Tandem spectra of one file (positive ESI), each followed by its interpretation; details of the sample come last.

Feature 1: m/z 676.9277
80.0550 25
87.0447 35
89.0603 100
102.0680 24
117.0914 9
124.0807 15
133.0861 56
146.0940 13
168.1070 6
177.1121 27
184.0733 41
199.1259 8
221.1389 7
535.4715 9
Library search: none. No formula scored well. Low-mass fragments fit 133.0861 C6H13O3+, 117.0914 C6H13O2+, 89.0603 C4H9O2+, 87.0447 C4H7O2+. Commonly read as 133.0861 (polyethylene glycol unit), 89.0603 (polyethylene glycol unit), though other structures fit. Retention time: 585 s.

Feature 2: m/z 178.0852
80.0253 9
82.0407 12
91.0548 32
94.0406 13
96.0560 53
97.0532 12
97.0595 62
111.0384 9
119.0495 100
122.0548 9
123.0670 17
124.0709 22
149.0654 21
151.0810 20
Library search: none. No formula scored well. Low-mass fragments fit 123.0670 C5H7N4+, 91.0548 C7H7+. Commonly read as 91.0548 (benzyl or tropylium), though other structures fit. Retention time: 421 s.

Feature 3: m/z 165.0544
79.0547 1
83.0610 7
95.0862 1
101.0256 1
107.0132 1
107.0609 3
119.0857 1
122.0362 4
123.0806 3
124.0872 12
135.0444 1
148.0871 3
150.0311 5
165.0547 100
Ion formula C9H9O3+; adduct and structure open. Retention time: 568 s.
